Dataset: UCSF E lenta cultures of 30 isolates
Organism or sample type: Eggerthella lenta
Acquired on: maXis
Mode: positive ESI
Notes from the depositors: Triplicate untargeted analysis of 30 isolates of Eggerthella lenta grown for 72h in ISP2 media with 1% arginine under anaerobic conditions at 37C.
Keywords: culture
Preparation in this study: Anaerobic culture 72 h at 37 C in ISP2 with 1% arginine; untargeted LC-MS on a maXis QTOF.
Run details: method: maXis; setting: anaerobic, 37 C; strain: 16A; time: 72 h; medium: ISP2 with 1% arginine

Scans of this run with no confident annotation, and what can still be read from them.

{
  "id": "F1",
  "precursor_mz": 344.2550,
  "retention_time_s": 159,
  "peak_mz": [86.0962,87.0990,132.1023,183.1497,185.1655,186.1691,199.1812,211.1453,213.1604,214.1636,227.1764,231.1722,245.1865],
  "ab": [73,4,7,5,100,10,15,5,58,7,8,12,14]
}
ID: [M+H]+ of C17H33N3O4; a weak lead is Val-Leu-Ile, CCC(C)C(NC(=O)C(CC(C)C)NC(=O)C(N)C(C)C)C(=O)O or something close to it. Likely class: Polypeptides. Estimated probability 0.51.
Peak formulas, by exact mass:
86.0962 C5H12N+
132.1023 C6H14NO2+
183.1497 C10H19N2O+
185.1655 C10H21N2O+
199.1812 C11H23N2O+
211.1453 C11H19N2O2+
213.1604 C11H21N2O2+
227.1764 C12H23N2O2+
231.1722 C11H23N2O3+
245.1865 C12H25N2O3+ (loss of C5H9NO)

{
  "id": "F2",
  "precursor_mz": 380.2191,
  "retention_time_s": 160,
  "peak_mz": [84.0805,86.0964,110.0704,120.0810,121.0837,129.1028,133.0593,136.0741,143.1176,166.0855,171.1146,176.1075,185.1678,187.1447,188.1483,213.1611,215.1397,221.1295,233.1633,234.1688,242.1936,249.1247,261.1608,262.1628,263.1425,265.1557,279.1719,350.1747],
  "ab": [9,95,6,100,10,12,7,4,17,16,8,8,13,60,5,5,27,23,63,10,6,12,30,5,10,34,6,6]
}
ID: [M+H]+ of C19H29N3O5; a weak lead is Leu-Thr-Phe, CC(C)CC(N)C(=O)NC(C(=O)NC(Cc1ccccc1)C(=O)O)C(C)O or something close to it. Estimated probability 0.52.
Peak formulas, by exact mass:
84.0805 C5H10N+
86.0964 C5H12N+
120.0810 C8H10N+
129.1028 C6H13N2O+
143.1176 C7H15N2O+
166.0855 C9H12NO2+
176.1075 C11H14NO+
187.1447 C9H19N2O2+
213.1611 C11H21N2O2+
215.1397 C10H19N2O3+
221.1295 C12H17N2O2+
249.1247 C13H17N2O3+
261.1608 C15H21N2O2+
263.1425 C17H17N3+•
265.1557 C14H21N2O3+
279.1719 C15H23N2O3+

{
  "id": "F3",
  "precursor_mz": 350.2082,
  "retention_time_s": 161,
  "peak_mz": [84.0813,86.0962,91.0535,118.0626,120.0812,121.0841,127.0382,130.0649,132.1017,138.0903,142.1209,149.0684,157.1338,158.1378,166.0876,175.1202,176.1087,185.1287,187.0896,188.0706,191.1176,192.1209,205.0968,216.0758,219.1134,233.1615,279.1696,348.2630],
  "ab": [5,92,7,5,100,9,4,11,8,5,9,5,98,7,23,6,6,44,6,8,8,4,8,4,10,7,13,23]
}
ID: [M+H]+ of C18H27N3O4; a weak lead is Ala-Leu-Phe, CC(C)CC(NC(=O)C(C)N)C(=O)NC(Cc1ccccc1)C(=O)O or something close to it. Likely class: Polypeptides. Estimated probability 0.53.
Possible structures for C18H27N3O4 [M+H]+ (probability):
Ala-Leu-Phe, CC(C)CC(NC(=O)C(C)N)C(=O)NC(Cc1ccccc1)C(=O)O, p=0.40
Ala-Ile-Phe, CCC(C)C(NC(=O)C(C)N)C(=O)NC(Cc1ccccc1)C(=O)O, p=0.04
Ala-Phe-Leu, CC(C)CC(NC(=O)C(Cc1ccccc1)NC(=O)C(C)N)C(=O)O, p=0.03
something else, p=0.53
Peak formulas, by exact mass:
84.0813 C5H10N+
86.0962 C5H12N+
91.0535 C7H7+
120.0812 C8H10N+
130.0649 C9H8N+
132.1017 C6H14NO2+
157.1338 C8H17N2O+
166.0876 C9H12NO2+
185.1287 C9H17N2O2+
188.0706 C11H10NO2+
191.1176 C11H15N2O+
205.0968 C11H13N2O2+
219.1134 C12H15N2O2+
279.1696 C15H23N2O3+ (loss of C3H5NO)

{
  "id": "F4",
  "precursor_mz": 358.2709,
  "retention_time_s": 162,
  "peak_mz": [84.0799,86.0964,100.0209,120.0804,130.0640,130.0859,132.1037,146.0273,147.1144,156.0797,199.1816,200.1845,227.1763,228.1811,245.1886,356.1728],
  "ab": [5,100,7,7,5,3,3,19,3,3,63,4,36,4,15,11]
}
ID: C18H36N3O4+; most likely C18H35N3O4 as [M+H]+. No structure assigned. Estimated probability 0.94.
Possible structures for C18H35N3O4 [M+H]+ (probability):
Leu-leu-leu, CC(C)CC(N)C(=O)NC(CC(C)C)C(=O)NC(CC(C)C)C(=O)O, p=0.15
Ile-Ile-Ile, CCC(C)C(N)C(=O)NC(C(=O)NC(C(=O)O)C(C)CC)C(C)CC, p=0.04
something else, p=0.81
Peak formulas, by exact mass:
84.0799 C5H10N+
86.0964 C5H12N+
120.0804 C8H10N+
199.1816 C11H23N2O+
227.1763 C12H23N2O2+
245.1886 C15H23N3+•

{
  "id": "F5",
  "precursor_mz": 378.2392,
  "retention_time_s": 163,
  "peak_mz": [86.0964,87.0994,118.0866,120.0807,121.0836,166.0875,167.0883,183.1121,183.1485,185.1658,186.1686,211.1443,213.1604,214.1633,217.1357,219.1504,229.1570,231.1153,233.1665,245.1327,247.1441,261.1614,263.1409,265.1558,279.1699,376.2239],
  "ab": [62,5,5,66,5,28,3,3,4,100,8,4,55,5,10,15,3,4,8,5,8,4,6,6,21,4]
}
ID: [M+H]+ of C20H31N3O4; a weak lead is Val-Leu-Phe, CC(C)CC(NC(=O)C(N)C(C)C)C(=O)NC(Cc1ccccc1)C(=O)O or something close to it. Estimated probability 0.51.
Peak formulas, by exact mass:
86.0964 C5H12N+
118.0866 C5H12NO2+
120.0807 C8H10N+
166.0875 C9H12NO2+
183.1485 C10H19N2O+
185.1658 C10H21N2O+
213.1604 C11H21N2O2+
219.1504 C13H19N2O+
233.1665 C14H21N2O+
245.1327 C19H17+
247.1441 C14H19N2O2+
263.1409 C14H19N2O3+
265.1558 C14H21N2O3+
279.1699 C15H23N2O3+ (loss of C5H9NO)

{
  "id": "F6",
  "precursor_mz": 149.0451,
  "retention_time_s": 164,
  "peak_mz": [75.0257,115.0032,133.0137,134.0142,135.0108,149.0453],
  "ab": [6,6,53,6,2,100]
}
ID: C6H13S2+; most likely C6H12S2 as [M+H]+. No structure assigned. This scan alone may not settle the call. Estimated probability 0.73.
Possible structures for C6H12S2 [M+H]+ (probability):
2,2-dimethyl-1,3-dithiane, CC1(C)SCCCS1, p=0.22
Allyl propyl disulfide, C=CCSSCCC, p=0.06
1-Propenyl propyl disulfide, CC=CSSCCC, p=0.03
something else, p=0.69
Peak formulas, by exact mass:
75.0257 C3H7S+ (loss of C3H6S)
133.0137 C5H9S2+ (loss of CH4)
149.0453 precursor

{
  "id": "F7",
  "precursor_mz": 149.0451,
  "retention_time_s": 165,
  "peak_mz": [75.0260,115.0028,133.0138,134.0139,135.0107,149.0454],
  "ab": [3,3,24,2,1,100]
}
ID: C6H13S2+; most likely C6H12S2 as [M+H]+. No structure assigned. This scan alone may not settle the call. Estimated probability 0.73.
Possible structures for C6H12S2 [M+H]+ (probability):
2,2-dimethyl-1,3-dithiane, CC1(C)SCCCS1, p=0.22
Allyl propyl disulfide, C=CCSSCCC, p=0.06
1-Propenyl propyl disulfide, CC=CSSCCC, p=0.03
something else, p=0.69
Peak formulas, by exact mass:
75.0260 C3H7S+ (loss of C3H6S)
133.0138 C5H9S2+ (loss of CH4)
149.0454 precursor

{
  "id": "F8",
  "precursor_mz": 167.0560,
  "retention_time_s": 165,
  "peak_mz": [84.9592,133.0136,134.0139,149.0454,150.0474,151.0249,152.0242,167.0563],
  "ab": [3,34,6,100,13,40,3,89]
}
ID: Ion formula probably C5H11O6+. Another ion of the same compound would help confirm this. Estimated probability 0.89.
Peak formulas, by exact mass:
133.0136 C4H5O5+ (loss of CH6O)
149.0454 C5H9O5+ (loss of H2O)
151.0249 C4H7O6+ (loss of CH4)
167.0563 precursor
